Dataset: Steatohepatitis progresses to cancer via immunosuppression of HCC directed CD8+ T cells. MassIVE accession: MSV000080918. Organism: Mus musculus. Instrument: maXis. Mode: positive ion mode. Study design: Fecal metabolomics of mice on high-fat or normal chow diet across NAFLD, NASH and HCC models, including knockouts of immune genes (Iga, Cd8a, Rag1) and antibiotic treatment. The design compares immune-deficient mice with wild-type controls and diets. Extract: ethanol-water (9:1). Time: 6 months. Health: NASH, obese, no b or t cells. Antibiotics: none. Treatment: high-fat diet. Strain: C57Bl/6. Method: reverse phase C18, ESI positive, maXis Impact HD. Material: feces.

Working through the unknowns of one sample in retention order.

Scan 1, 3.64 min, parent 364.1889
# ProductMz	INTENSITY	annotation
110.062	12	C6H8NO+
116.072	18	C5H10NO2+
128.070	8	C6H10NO2+
132.083	5	C9H10N+
136.076	9	C8H10NO+
179.117	6
183.080	6
184.132	4	C10H18NO2+
193.134	14	C11H17N2O+
207.117	11	C16H15+
211.150	5	C16H19+
212.127	4
221.129	13	C12H17N2O2+
223.145	10	C12H19N2O2+
231.117	6
239.142	4
249.123	5	C13H17N2O3+
251.101	4
292.203	7	C16H26N3O2+
320.198	10	C17H26N3O3+
327.201	5
329.208	7
336.195	67	C17H26N3O4+
337.198	9
347.217	6
362.201	8
362.240	4
364.189	100	precursor
Annotation?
Tentative composition C18H26N3O5+. A better scan would help confirm this.

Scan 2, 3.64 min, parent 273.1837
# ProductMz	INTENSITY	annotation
79.057	9
86.095	78	C5H12N+
95.000	9
105.072	9	C8H9+
133.065	11	C9H9O+
140.110	10
147.142	9
160.136	57
161.138	10
165.007	9
168.139	33	C10H18NO+
186.154	17
192.144	9
194.121	12	C11H16NO2+
194.155	16	C12H20NO+
197.134	9
199.183	18	C11H23N2O+
202.090	13
211.098	18
219.097	9
223.109	11
237.163	78	C13H21N2O2+
242.094	9
246.110	9
247.086	11
255.173	73	C13H23N2O3+
260.146	12
273.183	100	precursor
Identity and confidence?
Tentative composition C13H25N2O4+. A better scan would help confirm this.

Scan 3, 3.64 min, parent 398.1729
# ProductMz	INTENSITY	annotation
130.065	6	C9H8N+
158.061	8	C10H8NO+
209.112	7
213.126	31
227.120	100	C14H15N2O+
228.123	14
255.115	38	C15H15N2O2+
256.118	8
283.109	16	C16H15N2O3+
398.171	52	precursor
Annotation?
C21H24N3O5+; most likely C21H23N3O5 as [M+H]+. No structure assigned.
Ranked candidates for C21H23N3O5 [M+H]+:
- O=C(Cc1c[nH]c2ccccc12)C(=O)N1CCCC1C(=O)N1CCCC1C(=O)O (in silico) (0.21)
- not listed (0.79)

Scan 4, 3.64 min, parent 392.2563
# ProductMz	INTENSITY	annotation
86.096	85	C5H12N+
118.088	11	C5H12NO2+
120.082	59	C8H10N+
121.075	11	C7H9N2+
129.103	14	C6H13N2O+
131.082	15	C5H11N2O2+
132.105	11
156.081	12	C11H10N+
166.086	13	C9H12NO2+
185.137	13
199.183	24	C11H23N2O+
200.186	15
224.120	19
227.178	100
233.132	18
233.169	76
249.098	12
261.163	90
262.168	16
279.178	16	C20H23O+
287.176	16	C17H23N2O2+
313.213	13	C16H29N2O4+
317.117	25
373.179	23
375.171	14
390.193	20
390.247	15
392.258	84	precursor
Which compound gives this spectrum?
Tentative composition C21H34N3O4+.
Ranked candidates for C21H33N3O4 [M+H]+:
- Ile-Phe-Leu, CCC(C)C(N)C(=O)NC(Cc1ccccc1)C(=O)NC(CC(C)C)C(=O)O (0.05)
- Leu-Phe-Leu, CC(C)CC(N)C(=O)NC(Cc1ccccc1)C(=O)NC(CC(C)C)C(=O)O (0.05)
- Leu-Leu-Phe, CC(C)CC(N)C(=O)NC(CC(C)C)C(=O)NC(Cc1ccccc1)C(=O)O (0.04)
- Leu-Phe-Ile, CCC(C)C(NC(=O)C(Cc1ccccc1)NC(=O)C(N)CC(C)C)C(=O)O (0.03)
- not listed (0.83)

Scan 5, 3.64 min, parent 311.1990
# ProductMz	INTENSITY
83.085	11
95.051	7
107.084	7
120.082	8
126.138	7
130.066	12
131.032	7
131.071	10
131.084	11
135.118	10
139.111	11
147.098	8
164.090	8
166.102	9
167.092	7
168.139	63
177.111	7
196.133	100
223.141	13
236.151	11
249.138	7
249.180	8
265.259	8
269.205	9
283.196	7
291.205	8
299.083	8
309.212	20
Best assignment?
Tentative composition C21H27O2+. May be an in-source fragment. Some main peaks are unassigned, so the spectrum may be mixed.

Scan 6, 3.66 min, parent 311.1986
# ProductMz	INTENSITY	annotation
86.095	6	C5H12N+
125.099	5	C8H13O+
130.069	5
165.128	5	C11H17O+
168.094	6
168.140	44	C10H18NO+
183.119	7	C14H15+
196.134	100	C11H18NO2+
197.136	10
245.224	4
258.790	5
274.187	4
291.187	4
293.214	8
295.206	4
309.139	8
309.169	4
309.204	9
311.201	9	precursor
What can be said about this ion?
Tentative composition C16H27N2O4+. Likely class: Carboxylic acids and derivatives.

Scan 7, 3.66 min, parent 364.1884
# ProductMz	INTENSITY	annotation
97.064	8
114.054	11	C5H8NO2+
116.069	11
120.077	11	C3H10N3O2+
125.071	13	C6H9N2O+
154.052	10	C7H8NO3+
173.117	15	C9H17O3+
183.080	14	C13H11O+
193.133	14	C11H17N2O+
197.135	10	C15H17+
207.119	13	C16H15+
211.140	10
221.132	38
223.149	10	C17H19+
227.142	8
239.145	30	C17H19O+
249.128	9
299.202	10
301.149	9
303.184	10
309.205	10
329.182	9
329.210	11
336.195	100	C17H26N3O4+
337.200	23
338.206	10
362.202	13
364.185	87	precursor
Which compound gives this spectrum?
Tentative composition C18H26N3O5+. A better scan would help confirm this.

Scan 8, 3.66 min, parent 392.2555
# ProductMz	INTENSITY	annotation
86.096	100	C5H12N+
120.080	84	C8H10N+
133.098	16	C5H13N2O2+
146.084	12
164.111	15
166.089	24
171.115	12	C8H15N2O2+
183.152	14	C10H19N2O+
185.173	12
199.092	11
199.184	55
211.151	12	C16H19+
227.177	88	C12H23N2O2+
228.183	34
233.167	57	C14H21N2O+
261.162	64
262.161	15	C19H20N+
265.187	15
279.167	23
303.188	13	C21H23N2+
317.118	59
373.176	19
373.218	19
374.196	16
375.222	13
390.196	15
390.244	26
392.258	45	precursor
What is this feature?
C21H34N3O4+; most likely C21H33N3O4 as [M+H]+. No structure assigned. A better scan would help confirm this.
Ranked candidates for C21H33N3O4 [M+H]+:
- Phe-Leu-Leu, CC(C)CC(NC(=O)C(CC(C)C)NC(=O)C(N)Cc1ccccc1)C(=O)O (0.18)
- Phe-Ile-Leu, CCC(C)C(NC(=O)C(N)Cc1ccccc1)C(=O)NC(CC(C)C)C(=O)O (0.13)
- Leu-Phe-Leu, CC(C)CC(N)C(=O)NC(Cc1ccccc1)C(=O)NC(CC(C)C)C(=O)O (0.05)
- Phe-Leu-Ile, CCC(C)C(NC(=O)C(CC(C)C)NC(=O)C(N)Cc1ccccc1)C(=O)O (0.05)
- Phe-Ile-Ile, CCC(C)C(NC(=O)C(NC(=O)C(N)Cc1ccccc1)C(C)CC)C(=O)O (0.05)
- not listed (0.54)

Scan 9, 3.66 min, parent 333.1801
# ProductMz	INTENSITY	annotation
82.065	5	C5H8N+
86.096	10	C5H12N+
120.086	5
130.068	8
131.086	6	C10H11+
143.092	7
149.094	5
155.084	5
171.122	7
181.100	6
182.109	5
190.129	5
197.134	6	C15H17+
211.144	5
218.117	7
225.168	6
227.146	6
236.128	50
297.175	5
313.111	5
313.185	7
313.214	6
314.188	6
315.197	8
315.227	7
331.202	11
331.260	7
333.180	100	precursor
Best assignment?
Tentative composition C16H26N2NaO4+.

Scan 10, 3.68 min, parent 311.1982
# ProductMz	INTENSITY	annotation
86.094	8
105.072	4	C8H9+
167.122	5
168.139	36	C10H18NO+
196.136	100	C11H18NO2+
197.136	16	C15H17+
287.146	5
309.126	4
309.168	5
309.213	6
Identity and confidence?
C16H27N2O4+; most likely C16H26N2O4 as [M+H]+. No structure assigned.
Ranked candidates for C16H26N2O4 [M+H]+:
- CC(C)(C)CC(=O)N1CCCC1C(=O)N1CCC(C(=O)O)C1 (0.13)
- CCCCCC(=O)N1CCCC1C(=O)N1CCCC1C(=O)O (in silico) (0.06)
- not listed (0.81)

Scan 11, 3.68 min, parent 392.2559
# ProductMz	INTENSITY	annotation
86.095	100	C5H12N+
118.067	12	C8H8N+
120.081	81	C8H10N+
157.143	13
166.127	13
171.190	15
199.181	68	C11H23N2O+
201.125	12	C9H17N2O3+
213.126	13
222.144	11	C8H20N3O4+
227.177	94	C12H23N2O2+
228.185	22
229.068	10
233.166	40	C14H21N2O+
259.192	30	C14H27O4+
261.163	74
262.164	10
263.146	17	C19H19O+
277.195	11	C16H25N2O2+
279.177	17	C20H23O+
317.121	23
354.249	11
372.254	14
373.179	30
373.231	17
375.258	12
390.188	27
392.258	78	precursor
Identity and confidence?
Tentative composition C21H34N3O4+.
Ranked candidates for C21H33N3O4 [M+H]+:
- Leu-Leu-Phe, CC(C)CC(N)C(=O)NC(CC(C)C)C(=O)NC(Cc1ccccc1)C(=O)O (0.10)
- Leu-Phe-Leu, CC(C)CC(N)C(=O)NC(Cc1ccccc1)C(=O)NC(CC(C)C)C(=O)O (0.08)
- Ile-Phe-Leu, CCC(C)C(N)C(=O)NC(Cc1ccccc1)C(=O)NC(CC(C)C)C(=O)O (0.05)
- Leu-Phe-Ile, CCC(C)C(NC(=O)C(Cc1ccccc1)NC(=O)C(N)CC(C)C)C(=O)O (0.04)
- Leu-Ile-Phe, CCC(C)C(NC(=O)C(N)CC(C)C)C(=O)NC(Cc1ccccc1)C(=O)O (0.04)
- not listed (0.69)

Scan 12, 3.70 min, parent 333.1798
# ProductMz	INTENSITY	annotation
81.072	7	C6H9+
120.081	6	C8H10N+
123.081	5
135.120	6
158.063	5
159.112	5
171.121	6
172.117	8
173.132	7
179.107	6
179.141	5
183.118	6	C14H15+
188.077	6
189.121	6
197.138	9
216.109	8
218.114	8	C11H17NNaO2+
236.129	25
243.174	5
269.193	7
271.204	6
289.205	5
297.181	6
301.133	5
317.157	6
331.189	8
331.213	9
333.181	100	precursor
Best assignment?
Tentative composition C16H26N2NaO4+. A better scan would help confirm this.

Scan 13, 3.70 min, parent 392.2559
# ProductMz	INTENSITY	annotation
86.095	80	C5H12N+
120.080	88	C8H10N+
129.099	20
159.118	17	C12H15+
166.086	19	C9H12NO2+
177.096	13
192.098	20	C6H14N3O4+
193.085	14
199.183	64	C11H23N2O+
201.066	14	C11H9N2O2+
213.121	16
219.079	13	C11H11N2O3+
227.177	41	C12H23N2O2+
233.166	75	C14H21N2O+
245.187	18	C12H25N2O3+
246.192	17
249.125	14	C13H17N2O3+
261.161	87	C15H21N2O2+
266.101	15
279.172	30	C15H23N2O3+
285.086	14
308.104	13
354.225	22
372.187	13
373.180	43
374.244	13	C21H32N3O3+
390.193	26
392.253	100	precursor
What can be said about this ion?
Tentative composition C21H34N3O4+.
Ranked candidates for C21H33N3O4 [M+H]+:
- Ile-Phe-Ile, CCC(C)C(N)C(=O)NC(Cc1ccccc1)C(=O)NC(C(=O)O)C(C)CC (0.08)
- Ile-Phe-Leu, CCC(C)C(N)C(=O)NC(Cc1ccccc1)C(=O)NC(CC(C)C)C(=O)O (0.07)
- Phe-Leu-Ile, CCC(C)C(NC(=O)C(CC(C)C)NC(=O)C(N)Cc1ccccc1)C(=O)O (0.05)
- Leu-Phe-Ile, CCC(C)C(NC(=O)C(Cc1ccccc1)NC(=O)C(N)CC(C)C)C(=O)O (0.05)
- Phe-Ile-Leu, CCC(C)C(NC(=O)C(N)Cc1ccccc1)C(=O)NC(CC(C)C)C(=O)O (0.03)
- not listed (0.72)

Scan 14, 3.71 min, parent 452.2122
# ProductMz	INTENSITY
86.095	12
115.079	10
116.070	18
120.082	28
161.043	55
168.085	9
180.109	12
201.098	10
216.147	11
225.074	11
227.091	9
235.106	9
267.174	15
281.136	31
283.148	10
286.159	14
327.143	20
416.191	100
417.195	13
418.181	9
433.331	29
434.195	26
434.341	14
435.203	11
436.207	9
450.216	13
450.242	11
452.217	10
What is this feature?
Neutral losses: 2 H2O to 416.191. By mass alone: 116.070 C5H10NO2+, 86.095 C5H12N+.

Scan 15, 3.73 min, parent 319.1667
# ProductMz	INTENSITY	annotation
93.069	8	C7H9+
116.073	8
121.102	10	C9H13+
123.118	10	C9H15+
132.084	9
148.078	47
149.080	8
166.088	100	C9H12NO2+
176.071	17	C10H10NO2+
194.083	60	C10H12NO3+
195.085	8
203.144	8	C14H19O+
205.127	13
221.149	6
223.131	9
226.142	8
233.123	6
241.148	8
271.140	14
273.158	22	C16H21N2O2+
283.081	6
299.137	9
299.204	16
301.157	48	C17H21N2O3+
302.157	17
306.161	6
317.211	33
319.167	70	precursor
What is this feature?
Tentative composition C17H23N2O4+.
Ranked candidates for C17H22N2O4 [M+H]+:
- CCc1c(Cc2[nH]c(C(=O)O)c(C)c2CC)[nH]c(C(=O)O)c1C (0.19)
- not listed (0.81)

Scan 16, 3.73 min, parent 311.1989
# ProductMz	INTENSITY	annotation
86.096	9	C5H12N+
105.071	5	C8H9+
107.085	7	C8H11+
119.086	5	C9H11+
124.086	9
145.050	5	C6H9O4+
147.082	7	C10H11O+
148.034	5
152.149	5
168.141	40	C10H18NO+
169.142	5
176.098	5
188.040	6
193.071	5
196.135	100	C11H18NO2+
197.082	5	C10H13O4+
197.135	13	C15H17+
211.116	5
227.121	5	C14H15N2O+
236.162	5
247.241	5
250.073	7
251.167	8	C15H23O3+
266.161	5
278.086	6
282.152	5
301.166	5
309.203	7
What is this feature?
C16H27N2O4+; most likely C16H26N2O4 as [M+H]+. No structure assigned. A better scan would help confirm this.

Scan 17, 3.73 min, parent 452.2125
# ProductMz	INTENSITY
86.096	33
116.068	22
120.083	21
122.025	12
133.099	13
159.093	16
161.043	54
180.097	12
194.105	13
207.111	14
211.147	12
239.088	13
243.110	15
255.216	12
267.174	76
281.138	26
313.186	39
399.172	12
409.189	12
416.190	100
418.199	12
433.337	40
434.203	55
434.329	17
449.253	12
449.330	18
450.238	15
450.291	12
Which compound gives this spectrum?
Neutral losses: H2O to 434.203, 2 H2O to 416.190. By mass alone: 86.096 C5H12N+. Tentative formulas, best first: C23H34NO6S+ 0.23.

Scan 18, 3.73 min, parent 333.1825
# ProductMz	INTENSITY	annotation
135.090	15	C6H12N2Na+
144.084	10
145.101	16
149.136	13
159.090	22	C8H12N2Na+
169.102	13	C13H13+
179.081	12
181.098	11
185.136	23
195.117	15
216.107	12
218.116	17	C11H17NNaO2+
233.131	13	C13H17N2O2+
236.128	100
237.133	24
241.207	13
251.184	19
257.094	11
285.181	16
287.204	20
289.169	11
297.189	16
298.191	12
315.204	28
316.198	21
325.102	10
331.195	22
333.180	99	precursor
Best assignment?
Tentative composition C16H26N2NaO4+. A better scan would help confirm this.

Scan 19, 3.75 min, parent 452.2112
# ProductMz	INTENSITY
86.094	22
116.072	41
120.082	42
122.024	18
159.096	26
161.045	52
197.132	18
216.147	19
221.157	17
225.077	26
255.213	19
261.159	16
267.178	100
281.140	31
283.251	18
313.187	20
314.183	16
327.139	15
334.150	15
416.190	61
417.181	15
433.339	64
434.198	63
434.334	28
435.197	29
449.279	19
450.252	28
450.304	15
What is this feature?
Neutral losses: H2O to 434.198, 2 H2O to 416.190. By mass alone: 116.072 C5H10NO2+.
